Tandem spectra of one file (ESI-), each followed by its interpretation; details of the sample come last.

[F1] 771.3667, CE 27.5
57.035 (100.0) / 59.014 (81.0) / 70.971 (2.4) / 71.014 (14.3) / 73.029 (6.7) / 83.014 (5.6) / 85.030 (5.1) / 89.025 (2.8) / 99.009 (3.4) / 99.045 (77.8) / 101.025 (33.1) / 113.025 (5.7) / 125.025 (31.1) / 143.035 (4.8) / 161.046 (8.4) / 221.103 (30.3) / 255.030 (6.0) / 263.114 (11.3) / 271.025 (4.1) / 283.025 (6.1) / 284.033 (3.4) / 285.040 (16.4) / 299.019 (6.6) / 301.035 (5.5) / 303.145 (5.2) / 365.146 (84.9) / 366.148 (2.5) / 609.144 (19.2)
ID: Fragments with one fitting formula: 125.025 C6H5O3-, 113.025 C5H5O3-, 101.025 C4H5O3-, 99.045 C5H7O2-, 85.030 C4H5O2-, 83.014 C4H3O2-, 73.029 C3H5O2-, 71.014 C3H3O2-, 59.014 C2H3O2-, 57.035 C3H5O-.

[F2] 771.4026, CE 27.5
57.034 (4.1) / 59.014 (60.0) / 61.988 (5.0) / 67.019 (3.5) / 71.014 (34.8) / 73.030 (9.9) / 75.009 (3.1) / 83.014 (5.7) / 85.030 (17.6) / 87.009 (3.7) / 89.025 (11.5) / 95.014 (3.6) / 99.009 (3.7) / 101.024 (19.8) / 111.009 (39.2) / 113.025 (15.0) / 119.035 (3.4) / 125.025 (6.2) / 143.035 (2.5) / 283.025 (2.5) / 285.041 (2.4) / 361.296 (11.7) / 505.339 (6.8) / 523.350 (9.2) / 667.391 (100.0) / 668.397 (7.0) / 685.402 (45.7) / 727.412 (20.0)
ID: C35H63O18-; most likely C35H64O18 as [M-H]-. No structure assigned.
Peak formulas, by exact mass: 57.034: C3H5O-; 59.014: C2H3O2-; 71.014: C3H3O2-; 73.030: C3H5O2-; 83.014: C4H3O2-; 85.030: C4H5O2-; 89.025: C3H5O3-; 101.024: C4H5O3-; 111.009: C5H3O3-; 113.025: C5H5O3-; 125.025: C6H5O3-; 361.296: C20H41O5-; 505.339: C26H49O9-; 523.350: C26H51O10-; 667.391: C32H59O14-; 685.402: C32H61O15- (C3H2O3 lost); 727.412: C34H63O16- (CO2 lost)

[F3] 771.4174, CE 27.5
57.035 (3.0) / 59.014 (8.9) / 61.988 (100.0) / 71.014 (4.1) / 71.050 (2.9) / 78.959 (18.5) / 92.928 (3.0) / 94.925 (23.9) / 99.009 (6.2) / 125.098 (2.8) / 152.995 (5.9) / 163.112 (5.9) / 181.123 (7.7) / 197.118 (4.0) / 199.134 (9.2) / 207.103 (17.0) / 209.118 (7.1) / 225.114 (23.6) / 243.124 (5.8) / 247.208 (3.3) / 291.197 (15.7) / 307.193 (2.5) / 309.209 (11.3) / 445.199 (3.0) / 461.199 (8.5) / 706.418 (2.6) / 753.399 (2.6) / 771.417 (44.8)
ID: Fragments with one fitting formula: 99.009 C4H3O3-, 59.014 C2H3O2-.

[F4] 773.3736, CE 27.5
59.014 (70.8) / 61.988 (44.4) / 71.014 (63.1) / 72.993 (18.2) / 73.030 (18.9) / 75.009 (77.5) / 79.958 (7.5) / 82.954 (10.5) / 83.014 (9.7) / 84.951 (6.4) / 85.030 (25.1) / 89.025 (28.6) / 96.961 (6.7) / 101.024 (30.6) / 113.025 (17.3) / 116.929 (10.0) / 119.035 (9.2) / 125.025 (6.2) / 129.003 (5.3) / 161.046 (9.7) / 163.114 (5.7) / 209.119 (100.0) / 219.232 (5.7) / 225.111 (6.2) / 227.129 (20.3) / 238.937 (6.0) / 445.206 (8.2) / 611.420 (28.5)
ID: Fragments with one fitting formula: 163.114 C11H15O-, 125.025 C6H5O3-, 119.035 C4H7O4-, 113.025 C5H5O3-, 101.024 C4H5O3-, 89.025 C3H5O3-, 85.030 C4H5O2-, 83.014 C4H3O2-, 75.009 C2H3O3-, 73.030 C3H5O2-, 72.993 C2HO3-, 71.014 C3H3O2-, 59.014 C2H3O2-.

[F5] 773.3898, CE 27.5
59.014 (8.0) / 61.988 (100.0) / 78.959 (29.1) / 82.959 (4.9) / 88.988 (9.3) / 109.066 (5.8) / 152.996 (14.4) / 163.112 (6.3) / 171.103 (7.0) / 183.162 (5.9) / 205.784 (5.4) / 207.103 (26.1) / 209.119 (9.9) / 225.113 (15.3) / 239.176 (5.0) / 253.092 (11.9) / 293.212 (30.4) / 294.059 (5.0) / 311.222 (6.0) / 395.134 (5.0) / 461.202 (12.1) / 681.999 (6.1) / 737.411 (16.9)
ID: Fragments with one fitting formula: 171.103 C9H15O3-, 109.066 C7H9O-, 59.014 C2H3O2-.

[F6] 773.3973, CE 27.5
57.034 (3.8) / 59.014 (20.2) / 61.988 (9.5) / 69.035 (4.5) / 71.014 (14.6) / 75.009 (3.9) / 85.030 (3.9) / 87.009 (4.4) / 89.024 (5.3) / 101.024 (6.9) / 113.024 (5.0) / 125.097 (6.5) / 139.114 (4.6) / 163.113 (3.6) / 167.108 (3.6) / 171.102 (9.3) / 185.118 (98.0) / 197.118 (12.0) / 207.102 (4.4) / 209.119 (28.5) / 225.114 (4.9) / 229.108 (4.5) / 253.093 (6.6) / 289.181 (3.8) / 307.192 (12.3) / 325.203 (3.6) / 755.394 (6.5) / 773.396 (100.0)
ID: Best ion formula, uncertain: C38H61O16-.
Peak formulas, by exact mass: 59.014: C2H3O2-; 69.035: C4H5O-; 71.014: C3H3O2-; 87.009: C3H3O3-; 89.024: C3H5O3-; 101.024: C4H5O3-; 113.024: C5H5O3-; 125.097: C8H13O-; 139.114: C9H15O-; 185.118: C10H17O3-; 197.118: C11H17O3-; 207.102: C12H15O3-; 209.119: C12H17O3-; 225.114: C12H17O4-; 229.108: C11H17O5-; 253.093: C9H17O8-; 307.192: C18H27O4-; 773.396: C38H61O16- (precursor)

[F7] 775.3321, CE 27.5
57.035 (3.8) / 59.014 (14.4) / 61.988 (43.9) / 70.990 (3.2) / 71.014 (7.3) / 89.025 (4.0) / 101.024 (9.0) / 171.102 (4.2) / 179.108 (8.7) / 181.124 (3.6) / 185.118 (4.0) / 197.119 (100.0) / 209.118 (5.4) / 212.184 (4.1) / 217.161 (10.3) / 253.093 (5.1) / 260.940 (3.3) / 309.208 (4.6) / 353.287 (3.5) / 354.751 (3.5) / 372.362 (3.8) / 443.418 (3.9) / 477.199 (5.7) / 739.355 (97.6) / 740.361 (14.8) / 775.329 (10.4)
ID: Precursor loses HCl to 739.355. Fragments with one fitting formula: 101.024 C4H5O3-, 71.014 C3H3O2-, 59.014 C2H3O2-.

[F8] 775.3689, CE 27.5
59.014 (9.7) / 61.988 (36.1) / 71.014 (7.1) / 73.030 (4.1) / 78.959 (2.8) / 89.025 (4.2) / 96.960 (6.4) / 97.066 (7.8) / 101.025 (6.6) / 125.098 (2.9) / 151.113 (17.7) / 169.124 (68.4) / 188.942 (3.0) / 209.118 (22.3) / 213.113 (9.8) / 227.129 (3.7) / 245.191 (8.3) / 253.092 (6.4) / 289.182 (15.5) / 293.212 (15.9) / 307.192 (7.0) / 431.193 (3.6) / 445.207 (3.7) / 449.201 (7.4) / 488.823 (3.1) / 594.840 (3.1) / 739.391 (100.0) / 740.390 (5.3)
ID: Fragments with one fitting formula: 169.124 C10H17O2-, 151.113 C10H15O-, 101.025 C4H5O3-, 97.066 C6H9O-, 71.014 C3H3O2-, 59.014 C2H3O2-.

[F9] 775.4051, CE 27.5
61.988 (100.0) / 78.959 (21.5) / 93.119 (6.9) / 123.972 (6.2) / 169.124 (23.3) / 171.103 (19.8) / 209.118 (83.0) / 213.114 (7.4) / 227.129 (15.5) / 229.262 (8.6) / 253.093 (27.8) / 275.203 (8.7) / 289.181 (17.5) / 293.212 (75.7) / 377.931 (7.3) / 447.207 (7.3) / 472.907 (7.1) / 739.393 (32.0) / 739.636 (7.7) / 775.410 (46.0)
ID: Fragments with one fitting formula: 171.103 C9H15O3-, 169.124 C10H17O2-.

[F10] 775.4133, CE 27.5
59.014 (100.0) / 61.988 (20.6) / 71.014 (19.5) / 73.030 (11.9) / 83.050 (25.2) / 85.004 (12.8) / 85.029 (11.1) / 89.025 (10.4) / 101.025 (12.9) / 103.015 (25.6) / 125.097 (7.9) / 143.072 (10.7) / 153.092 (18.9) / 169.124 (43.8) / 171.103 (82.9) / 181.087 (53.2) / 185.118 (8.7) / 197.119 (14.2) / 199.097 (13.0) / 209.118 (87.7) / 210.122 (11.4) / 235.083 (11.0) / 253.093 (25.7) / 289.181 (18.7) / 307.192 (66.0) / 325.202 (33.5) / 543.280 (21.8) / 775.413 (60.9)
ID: Fragments with one fitting formula: 171.103 C9H15O3-, 169.124 C10H17O2-, 143.072 C7H11O3-, 125.097 C8H13O-, 101.025 C4H5O3-, 89.025 C3H5O3-, 85.029 C4H5O2-, 83.050 C5H7O-, 73.030 C3H5O2-, 71.014 C3H3O2-, 59.014 C2H3O2-.

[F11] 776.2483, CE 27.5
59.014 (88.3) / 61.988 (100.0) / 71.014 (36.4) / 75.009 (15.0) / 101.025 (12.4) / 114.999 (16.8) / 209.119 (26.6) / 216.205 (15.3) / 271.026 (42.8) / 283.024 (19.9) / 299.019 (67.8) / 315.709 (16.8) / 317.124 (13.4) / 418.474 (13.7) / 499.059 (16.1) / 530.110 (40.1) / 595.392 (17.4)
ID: Best ion formula, uncertain: C41H43ClNO12-.
Peak formulas, by exact mass: 59.014: C2H3O2-; 71.014: C3H3O2-; 75.009: C2H3O3-; 101.025: C4H5O3-; 209.119: C12H17O3-; 317.124: C14H21O8-; 499.059: C28H16ClO7-

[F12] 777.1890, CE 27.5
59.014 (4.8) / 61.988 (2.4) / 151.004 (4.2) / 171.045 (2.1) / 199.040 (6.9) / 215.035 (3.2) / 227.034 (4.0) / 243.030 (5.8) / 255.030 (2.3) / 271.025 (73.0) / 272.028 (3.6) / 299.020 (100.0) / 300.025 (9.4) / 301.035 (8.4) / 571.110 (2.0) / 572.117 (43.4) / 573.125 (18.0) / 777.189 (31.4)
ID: C35H37O20-; most likely C35H38O20 as [M-H]-. No structure assigned.
Peak formulas, by exact mass: 59.014: C2H3O2-; 199.040: C12H7O3-; 227.034: C13H7O4-; 243.030: C13H7O5-; 301.035: C15H9O7-; 572.117: C27H24O14-•; 573.125: C27H25O14-; 777.189: C35H37O20- (precursor)
Structure candidates for C35H38O20 [M-H]-, most likely first: CC(=O)OC1C(O)C(COC2OC(C)C(OC(C)=O)C(OC(C)=O)C2OC(C)=O)OC(Oc2c(-c3ccc(O)c(O)c3)oc3cc(O)cc(O)c3c2=O)C1O: 8%; CC(=O)OC1C(C)OC(OCC2OC(Oc3c(-c4ccc(O)c(O)c4)oc4cc(O)cc(O)c4c3=O)C(OC(C)=O)C(O)C2OC(C)=O)C(OC(C)=O)C1O: 5%; CC(=O)OC1C(COC2OC(C)C(OC(C)=O)C(OC(C)=O)C2OC(C)=O)OC(Oc2c(-c3ccc(O)c(O)c3)oc3cc(O)cc(O)c3c2=O)C(O)C1O: 3%; something else: 84%

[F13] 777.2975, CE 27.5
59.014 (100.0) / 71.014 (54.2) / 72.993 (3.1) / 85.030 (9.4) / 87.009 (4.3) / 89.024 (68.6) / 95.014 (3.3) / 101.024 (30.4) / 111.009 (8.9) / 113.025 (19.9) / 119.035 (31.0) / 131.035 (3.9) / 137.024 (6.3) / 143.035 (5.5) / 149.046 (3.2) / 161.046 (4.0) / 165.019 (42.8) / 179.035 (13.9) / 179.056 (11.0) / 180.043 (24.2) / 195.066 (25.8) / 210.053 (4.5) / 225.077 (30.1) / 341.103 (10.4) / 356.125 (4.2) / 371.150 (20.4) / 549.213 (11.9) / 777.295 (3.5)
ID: C38H49O17-; most likely C38H50O17 as [M-H]-. No structure assigned.
Peak formulas, by exact mass: 59.014: C2H3O2-; 71.014: C3H3O2-; 85.030: C4H5O2-; 87.009: C3H3O3-; 89.024: C3H5O3-; 101.024: C4H5O3-; 111.009: C5H3O3-; 113.025: C5H5O3-; 119.035: C4H7O4-; 137.024: C7H5O3-; 143.035: C6H7O4-; 161.046: C6H9O5-; 165.019: C8H5O4-; 179.035: C9H7O4-; 179.056: C6H11O6-; 180.043: C9H8O4-•; 195.066: C10H11O4-; 225.077: C11H13O5-; 341.103: C19H17O6-; 371.150: C21H23O6-; 549.213: C31H33O9-; 777.295: C38H49O17- (precursor)

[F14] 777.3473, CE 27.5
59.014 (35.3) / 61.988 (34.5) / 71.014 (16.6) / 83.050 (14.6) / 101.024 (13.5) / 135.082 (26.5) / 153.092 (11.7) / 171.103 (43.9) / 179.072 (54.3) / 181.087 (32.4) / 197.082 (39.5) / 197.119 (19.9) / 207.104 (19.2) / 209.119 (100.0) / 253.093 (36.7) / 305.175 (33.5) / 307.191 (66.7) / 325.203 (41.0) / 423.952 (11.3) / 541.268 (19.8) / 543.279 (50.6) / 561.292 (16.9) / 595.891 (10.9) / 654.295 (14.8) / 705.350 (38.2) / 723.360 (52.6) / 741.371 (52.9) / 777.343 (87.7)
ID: Precursor loses HCl to 741.371. Fragments with one fitting formula: 171.103 C9H15O3-, 135.082 C9H11O-, 101.024 C4H5O3-, 83.050 C5H7O-, 71.014 C3H3O2-, 59.014 C2H3O2-.

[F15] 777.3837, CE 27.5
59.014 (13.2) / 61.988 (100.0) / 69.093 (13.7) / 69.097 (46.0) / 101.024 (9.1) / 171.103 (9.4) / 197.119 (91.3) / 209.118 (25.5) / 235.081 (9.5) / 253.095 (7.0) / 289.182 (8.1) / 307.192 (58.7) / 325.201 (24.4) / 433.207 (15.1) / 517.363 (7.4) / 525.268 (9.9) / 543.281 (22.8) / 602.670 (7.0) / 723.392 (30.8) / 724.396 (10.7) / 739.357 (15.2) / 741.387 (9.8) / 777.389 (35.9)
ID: Fragments with one fitting formula: 171.103 C9H15O3-, 101.024 C4H5O3-, 59.014 C2H3O2-.

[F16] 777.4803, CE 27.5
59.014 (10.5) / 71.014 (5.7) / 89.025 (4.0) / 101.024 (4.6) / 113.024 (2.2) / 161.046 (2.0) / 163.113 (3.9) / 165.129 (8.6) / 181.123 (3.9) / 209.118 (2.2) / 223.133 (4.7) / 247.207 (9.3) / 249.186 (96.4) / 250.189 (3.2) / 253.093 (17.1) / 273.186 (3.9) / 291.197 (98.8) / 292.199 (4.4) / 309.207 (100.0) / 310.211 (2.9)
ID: Fragments with one fitting formula: 165.129 C11H17O-, 71.014 C3H3O2-, 59.014 C2H3O2-.

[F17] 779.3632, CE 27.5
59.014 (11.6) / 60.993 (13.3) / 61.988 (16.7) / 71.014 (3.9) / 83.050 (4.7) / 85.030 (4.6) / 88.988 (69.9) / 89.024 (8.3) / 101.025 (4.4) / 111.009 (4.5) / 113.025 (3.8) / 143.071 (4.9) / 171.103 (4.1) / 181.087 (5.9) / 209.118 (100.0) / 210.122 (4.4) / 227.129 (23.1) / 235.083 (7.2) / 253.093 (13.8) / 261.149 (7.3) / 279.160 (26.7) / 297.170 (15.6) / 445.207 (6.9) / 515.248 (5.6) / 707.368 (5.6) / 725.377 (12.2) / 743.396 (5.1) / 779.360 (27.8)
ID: Fragments with one fitting formula: 89.024 C3H5O3-, 59.014 C2H3O2-.

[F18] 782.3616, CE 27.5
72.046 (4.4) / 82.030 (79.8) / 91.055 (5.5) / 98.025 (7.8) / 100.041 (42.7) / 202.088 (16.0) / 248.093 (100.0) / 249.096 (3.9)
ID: Fragments with one fitting formula: 100.041 C4H6NO2-, 98.025 C4H4NO2-, 91.055 C7H7-, 82.030 C4H4NO-.

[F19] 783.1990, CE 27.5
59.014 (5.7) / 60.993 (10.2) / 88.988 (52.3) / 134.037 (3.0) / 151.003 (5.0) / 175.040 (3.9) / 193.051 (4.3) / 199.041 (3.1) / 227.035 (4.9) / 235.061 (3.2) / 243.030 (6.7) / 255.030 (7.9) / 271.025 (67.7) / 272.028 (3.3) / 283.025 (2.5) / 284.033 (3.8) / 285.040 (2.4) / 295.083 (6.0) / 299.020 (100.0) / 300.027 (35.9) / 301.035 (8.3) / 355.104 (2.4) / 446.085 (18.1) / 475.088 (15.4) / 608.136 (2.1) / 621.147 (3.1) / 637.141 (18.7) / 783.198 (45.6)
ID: C34H39O21-; most likely C34H40O21 as [M-H]-. No structure assigned. Class: Flavonoids.
Peak formulas, by exact mass: 59.014: C2H3O2-; 60.993: CHO3-; 88.988: C2HO4-; 193.051: C10H9O4-; 227.035: C13H7O4-; 243.030: C13H7O5-; 295.083: C14H15O7-; 300.027: C15H8O7-•; 301.035: C15H9O7-; 446.085: C21H18O11-•; 475.088: C22H19O12-; 637.141: C28H29O17-; 783.198: C34H39O21- (precursor)
Structure candidates for C34H40O21 [M-H]-, most likely first: C=CC1OC(OCC2OC(Oc3c(-c4ccc(O)c(O)c4)oc4cc(O)cc(O)c4c3=O)C(OC3OC(CO)C(O)C(O)C3O)C(O)C2O)C(O)C(O)C1O: 10%; CC(=O)OCC1OC(Oc2c(-c3ccc(O)c(O)c3)oc3cc(OC4OC(C)C(O)C(O)C4O)cc(O)c3c2=O)C(OC2OC(CO)C(O)C(O)C2O)C1O (in silico): 3%; something else: 87%

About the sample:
Species named by the depositors: Aconitum carmichaelii
Acquired on: Q Exactive
Project: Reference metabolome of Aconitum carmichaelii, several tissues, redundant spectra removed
